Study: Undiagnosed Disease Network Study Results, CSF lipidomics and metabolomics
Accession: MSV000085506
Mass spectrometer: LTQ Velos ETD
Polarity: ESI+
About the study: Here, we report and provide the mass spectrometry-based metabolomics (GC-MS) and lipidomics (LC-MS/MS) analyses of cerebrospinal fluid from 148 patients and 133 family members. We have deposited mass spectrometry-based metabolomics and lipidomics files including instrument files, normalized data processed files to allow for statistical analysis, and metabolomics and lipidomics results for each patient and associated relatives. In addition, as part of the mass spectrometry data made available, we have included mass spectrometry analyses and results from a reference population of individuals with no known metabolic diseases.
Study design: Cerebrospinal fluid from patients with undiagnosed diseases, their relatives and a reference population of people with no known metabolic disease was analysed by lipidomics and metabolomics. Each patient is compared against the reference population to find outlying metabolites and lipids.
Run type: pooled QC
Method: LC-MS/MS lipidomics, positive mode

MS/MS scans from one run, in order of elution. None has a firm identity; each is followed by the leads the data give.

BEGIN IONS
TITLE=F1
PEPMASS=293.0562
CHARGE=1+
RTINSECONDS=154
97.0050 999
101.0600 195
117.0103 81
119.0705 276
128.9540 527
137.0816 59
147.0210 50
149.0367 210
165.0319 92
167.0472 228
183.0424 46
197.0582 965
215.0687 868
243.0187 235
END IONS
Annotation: Fragments with one fitting formula: 137.0816 C5H13O4+, 101.0600 C5H9O2+.

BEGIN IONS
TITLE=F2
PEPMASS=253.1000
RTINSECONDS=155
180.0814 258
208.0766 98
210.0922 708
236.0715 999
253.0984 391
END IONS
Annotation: [M+H]+ of C15H12N2O2; best candidate, uncertain: Oxcarbazepine, NC(=O)N1c2ccccc2CC(=O)c2ccccc21. Confidence 0.63.
Ranked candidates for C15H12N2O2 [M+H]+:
  Oxcarbazepine, NC(=O)N1c2ccccc2CC(=O)c2ccccc21 0.63
  Carbamazepine-10,11-epoxide, NC(=O)N1c2ccccc2C2OC2c2ccccc21 0.06
  2-Hydroxycarbamazepine, NC(=O)N1c2ccccc2C=Cc2cc(O)ccc21 0.05
  something else 0.26
Peak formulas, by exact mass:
  m/z 180.0814 C13H10N+ loss of C2H3NO2
  m/z 208.0766 C14H10NO+ loss of CH3NO
  m/z 210.0922 C14H12NO+ loss of HNCO
  m/z 236.0715 C15H10NO2+ loss of NH3
  m/z 253.0984 C15H13N2O2+ precursor

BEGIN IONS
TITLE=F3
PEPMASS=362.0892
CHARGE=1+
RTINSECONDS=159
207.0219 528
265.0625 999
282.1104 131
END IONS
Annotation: [M+Na]+ of C12H21NO8S; probably topiramate, CC1(C)OC2COC3(COS(N)(=O)=O)OC(C)(C)OC3C2O1 or a near isomer. Likely class: Dioxolopyrans. A better scan would help confirm this. Confidence 0.87.
Ranked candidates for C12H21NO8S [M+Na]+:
  topiramate, CC1(C)OC2COC3(COS(N)(=O)=O)OC(C)(C)OC3C2O1 0.87
  something else 0.13

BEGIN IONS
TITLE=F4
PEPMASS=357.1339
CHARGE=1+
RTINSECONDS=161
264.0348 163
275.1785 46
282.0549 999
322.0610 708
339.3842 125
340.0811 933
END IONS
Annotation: Composition C12H25N2O8S+; not identified further. A better scan would help confirm this. Much of the strong signal is not assigned to this ion.

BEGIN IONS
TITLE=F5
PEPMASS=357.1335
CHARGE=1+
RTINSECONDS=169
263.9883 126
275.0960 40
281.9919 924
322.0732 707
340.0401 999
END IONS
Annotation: Composition C12H25N2O8S+; not identified further. A better scan would help confirm this. Much of the strong signal is not assigned to this ion.

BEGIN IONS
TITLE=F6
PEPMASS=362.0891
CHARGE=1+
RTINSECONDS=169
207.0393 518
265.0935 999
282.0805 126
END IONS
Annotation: [M+Na]+ of C12H21NO8S; probably topiramate, CC1(C)OC2COC3(COS(N)(=O)=O)OC(C)(C)OC3C2O1 or a near isomer. Likely class: Dioxolopyrans. A better scan would help confirm this. Confidence 0.87.
Ranked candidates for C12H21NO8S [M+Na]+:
  topiramate, CC1(C)OC2COC3(COS(N)(=O)=O)OC(C)(C)OC3C2O1 0.87
  something else 0.13

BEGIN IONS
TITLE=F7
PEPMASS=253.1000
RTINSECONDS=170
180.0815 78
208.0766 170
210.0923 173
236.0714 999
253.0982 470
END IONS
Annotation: [M+H]+ of C15H12N2O2; best candidate, uncertain: Oxcarbazepine, NC(=O)N1c2ccccc2CC(=O)c2ccccc21. Confidence 0.63.
Ranked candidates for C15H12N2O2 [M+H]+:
  Oxcarbazepine, NC(=O)N1c2ccccc2CC(=O)c2ccccc21 0.63
  Carbamazepine-10,11-epoxide, NC(=O)N1c2ccccc2C2OC2c2ccccc21 0.06
  2-Hydroxycarbamazepine, NC(=O)N1c2ccccc2C=Cc2cc(O)ccc21 0.05
  something else 0.26
Peak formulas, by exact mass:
  m/z 180.0815 C13H10N+ loss of C2H3NO2
  m/z 208.0766 C14H10NO+ loss of CH3NO
  m/z 210.0923 C14H12NO+ loss of HNCO
  m/z 236.0714 C15H10NO2+ loss of NH3
  m/z 253.0982 C15H13N2O2+ precursor

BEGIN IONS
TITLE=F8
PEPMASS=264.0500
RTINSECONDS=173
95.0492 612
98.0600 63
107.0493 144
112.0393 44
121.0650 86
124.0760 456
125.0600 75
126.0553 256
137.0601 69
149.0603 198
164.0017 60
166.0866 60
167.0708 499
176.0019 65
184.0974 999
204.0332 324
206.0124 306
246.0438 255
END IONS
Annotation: Fragments with one fitting formula: 167.0708 C9H11O3+, 137.0601 C8H9O2+, 126.0553 C6H8NO2+, 125.0600 C7H9O2+, 124.0760 C7H10NO+, 121.0650 C8H9O+, 107.0493 C7H7O+, 95.0492 C6H7O+.

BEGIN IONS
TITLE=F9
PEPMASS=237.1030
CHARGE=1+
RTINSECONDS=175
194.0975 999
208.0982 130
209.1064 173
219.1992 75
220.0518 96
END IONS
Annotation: Mass differences fit HNCO to 194.0975. Ranked ion formulas (unconfirmed): C15H13N2O+ (38% of fragment height). Top candidate: [M+H]+ of C15H12N2O.

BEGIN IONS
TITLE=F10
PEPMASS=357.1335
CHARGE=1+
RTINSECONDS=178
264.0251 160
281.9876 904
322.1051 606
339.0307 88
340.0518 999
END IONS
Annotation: Composition C12H25N2O8S+; not identified further. A better scan would help confirm this. Much of the strong signal is not assigned to this ion.

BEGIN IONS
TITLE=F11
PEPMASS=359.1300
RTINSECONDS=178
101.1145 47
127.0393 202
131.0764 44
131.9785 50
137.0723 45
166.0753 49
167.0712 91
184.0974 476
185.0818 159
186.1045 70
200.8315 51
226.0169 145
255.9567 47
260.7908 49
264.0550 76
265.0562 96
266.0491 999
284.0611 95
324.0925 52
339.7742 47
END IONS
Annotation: Ion formula probably C12H25N2O8S+. What was isolated is the M+2 isotope of that ion.

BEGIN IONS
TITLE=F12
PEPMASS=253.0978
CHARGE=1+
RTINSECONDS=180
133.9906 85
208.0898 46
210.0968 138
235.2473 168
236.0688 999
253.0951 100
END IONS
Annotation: [M+H]+ of C15H12N2O2; best candidate, uncertain: Oxcarbazepine, NC(=O)N1c2ccccc2CC(=O)c2ccccc21.

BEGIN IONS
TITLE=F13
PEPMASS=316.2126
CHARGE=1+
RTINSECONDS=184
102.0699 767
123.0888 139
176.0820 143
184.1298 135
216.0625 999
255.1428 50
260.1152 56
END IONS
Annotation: Composition C16H30NO5+; not identified further. A better scan would help confirm this. Much of the strong signal is not assigned to this ion.

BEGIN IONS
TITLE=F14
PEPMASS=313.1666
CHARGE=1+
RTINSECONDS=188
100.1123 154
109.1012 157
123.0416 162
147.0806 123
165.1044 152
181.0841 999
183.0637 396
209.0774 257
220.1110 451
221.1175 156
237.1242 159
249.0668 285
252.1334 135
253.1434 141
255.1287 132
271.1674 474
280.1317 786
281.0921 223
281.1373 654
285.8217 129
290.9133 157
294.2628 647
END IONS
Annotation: Fragments with one fitting formula: 109.1012 C8H13+, 100.1123 C6H14N+.

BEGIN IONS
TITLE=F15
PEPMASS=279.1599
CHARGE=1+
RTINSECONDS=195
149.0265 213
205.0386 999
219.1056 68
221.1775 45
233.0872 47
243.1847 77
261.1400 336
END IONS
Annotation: Composition C16H23O4+; not identified further. A better scan would help confirm this. Much of the strong signal is not assigned to this ion.

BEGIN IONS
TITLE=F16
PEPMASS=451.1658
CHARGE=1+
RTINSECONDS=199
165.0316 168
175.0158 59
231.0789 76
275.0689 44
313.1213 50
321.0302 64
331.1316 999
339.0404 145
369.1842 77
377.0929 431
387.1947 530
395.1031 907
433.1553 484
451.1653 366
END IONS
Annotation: Mass differences fit H2O to 433.1553, C4H8 to 395.1031. Ranked ion formulas (unconfirmed): C19H33O8P2+ (100% of fragment height). Top candidate: [M+H]+ of C19H32O8P2. If C19H33O8P2+: assigned ions: 433.1553 C19H31O7P2+, 395.1031 C15H25O8P2+, 377.0929 C15H23O7P2+, 369.1842 C19H30O5P+, 339.0404 C11H17O8P2+, 321.0302 C11H15O7P2+, 313.1213 C15H22O5P+, 231.0789 C10H16O4P+, 175.0158 C6H8O4P+, 165.0316 C5H10O4P+.

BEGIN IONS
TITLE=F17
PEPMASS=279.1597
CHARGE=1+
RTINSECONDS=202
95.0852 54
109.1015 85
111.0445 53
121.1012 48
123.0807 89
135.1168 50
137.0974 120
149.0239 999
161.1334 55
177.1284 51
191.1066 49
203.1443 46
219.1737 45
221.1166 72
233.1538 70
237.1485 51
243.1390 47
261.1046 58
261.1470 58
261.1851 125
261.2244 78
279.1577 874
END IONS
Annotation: Ion C16H23O4+, likely [M+H]+ of C16H22O4; structure open. Confidence 1.00.
Ranked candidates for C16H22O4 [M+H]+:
  Dibutyl phthalate, CCCCOC(=O)c1ccccc1C(=O)OCCCC 0.20
  Octyl hydrogen phthalate, CCCCCCCCOC(=O)c1ccccc1C(=O)O 0.05
  Diisobutyl phthalate, CC(C)COC(=O)c1ccccc1C(=O)OCC(C)C 0.03
  something else 0.72
Peak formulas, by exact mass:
  m/z 95.0852 C7H11+ loss of C9H12O4
  m/z 109.1015 C8H13+ loss of C8H10O4
  m/z 111.0445 C6H7O2+ loss of C10H16O2
  m/z 121.1012 C9H13+ loss of C7H10O4
  m/z 123.0807 C8H11O+ loss of C8H12O3
  m/z 135.1168 C10H15+ loss of C6H8O4
  m/z 137.0974 C9H13O+ loss of C7H10O3
  m/z 149.0239 C8H5O3+ loss of C8H18O
  m/z 161.1334 C12H17+ loss of C4H6O4
  m/z 177.1284 C12H17O+ loss of C4H6O3
  m/z 191.1066 C12H15O2+ loss of C4H8O2
  m/z 203.1443 C14H19O+ loss of C2H4O3
  m/z 233.1538 C15H21O2+ loss of CH2O2
  m/z 237.1485 C14H21O3+ loss of C2H2O
  m/z 243.1390 C16H19O2+ loss of 2 H2O
  m/z 279.1577 C16H23O4+ precursor

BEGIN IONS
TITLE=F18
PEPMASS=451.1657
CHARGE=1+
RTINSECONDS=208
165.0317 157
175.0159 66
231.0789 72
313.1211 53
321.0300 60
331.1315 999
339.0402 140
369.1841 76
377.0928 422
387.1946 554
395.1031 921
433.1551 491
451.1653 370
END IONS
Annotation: Mass differences fit H2O to 433.1551, C4H8 to 395.1031. Ranked ion formulas (unconfirmed): C19H33O8P2+ (100% of fragment height). Top candidate: [M+H]+ of C19H32O8P2. If C19H33O8P2+: peaks explained: 433.1551 C19H31O7P2+, 395.1031 C15H25O8P2+, 377.0928 C15H23O7P2+, 369.1841 C19H30O5P+, 339.0402 C11H17O8P2+, 321.0300 C11H15O7P2+, 313.1211 C15H22O5P+, 231.0789 C10H16O4P+, 175.0159 C6H8O4P+, 165.0317 C5H10O4P+.

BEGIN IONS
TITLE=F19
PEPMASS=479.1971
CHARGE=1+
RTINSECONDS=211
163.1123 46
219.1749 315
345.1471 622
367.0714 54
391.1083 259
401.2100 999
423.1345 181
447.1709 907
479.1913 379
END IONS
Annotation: Mass differences fit CH4O to 447.1709, C4H8 to 423.1345. Ranked ion formulas (unconfirmed): C21H37O8P2+ (98% of fragment height). Top candidate: [M+H]+ of C21H36O8P2. If C21H37O8P2+: main product ions: 447.1709 C20H33O7P2+, 423.1345 C17H29O8P2+, 391.1083 C16H25O7P2+, 367.0714 C13H21O8P2+, 219.1749 C15H23O+, 163.1123 C11H15O+.

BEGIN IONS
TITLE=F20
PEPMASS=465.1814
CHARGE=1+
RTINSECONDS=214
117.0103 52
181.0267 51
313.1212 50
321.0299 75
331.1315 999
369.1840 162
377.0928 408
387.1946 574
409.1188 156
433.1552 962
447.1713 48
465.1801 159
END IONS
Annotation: Mass differences fit CH4O to 433.1552, C4H8 to 409.1188. Ranked ion formulas (unconfirmed): C20H35O8P2+ (100% of fragment height). Top candidate: [M+H]+ of C20H34O8P2. If C20H35O8P2+: fragments: 447.1713 C20H33O7P2+, 433.1552 C19H31O7P2+, 409.1188 C16H27O8P2+, 377.0928 C15H23O7P2+, 369.1840 C19H30O5P+, 321.0299 C11H15O7P2+, 313.1212 C15H22O5P+, 181.0267 C5H10O5P+.

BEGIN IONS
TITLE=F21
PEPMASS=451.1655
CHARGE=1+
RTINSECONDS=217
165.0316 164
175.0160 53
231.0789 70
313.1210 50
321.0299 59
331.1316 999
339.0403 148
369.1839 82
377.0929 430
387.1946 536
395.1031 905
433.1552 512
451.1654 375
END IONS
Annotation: Mass differences fit H2O to 433.1552, C4H8 to 395.1031. Ranked ion formulas (unconfirmed): C19H33O8P2+ (100% of fragment height); C24H29NaO5P+ (100% of fragment height). Top candidate: [M+H]+ of C19H32O8P2. If C19H33O8P2+: main product ions: 433.1552 C19H31O7P2+, 395.1031 C15H25O8P2+, 377.0929 C15H23O7P2+, 369.1839 C19H30O5P+, 339.0403 C11H17O8P2+, 321.0299 C11H15O7P2+, 313.1210 C15H22O5P+, 231.0789 C10H16O4P+, 175.0160 C6H8O4P+, 165.0316 C5H10O4P+.

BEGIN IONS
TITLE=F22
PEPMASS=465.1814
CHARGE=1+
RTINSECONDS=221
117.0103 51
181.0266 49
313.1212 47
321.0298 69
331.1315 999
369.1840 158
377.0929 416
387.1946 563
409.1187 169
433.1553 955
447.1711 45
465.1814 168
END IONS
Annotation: Mass differences fit CH4O to 433.1553, C4H8 to 409.1187. Ranked ion formulas (unconfirmed): C20H35O8P2+ (100% of fragment height). Top candidate: [M+H]+ of C20H34O8P2. If C20H35O8P2+: fragment formulas: 447.1711 C20H33O7P2+, 433.1553 C19H31O7P2+, 409.1187 C16H27O8P2+, 377.0929 C15H23O7P2+, 369.1840 C19H30O5P+, 321.0298 C11H15O7P2+, 313.1212 C15H22O5P+, 181.0266 C5H10O5P+.
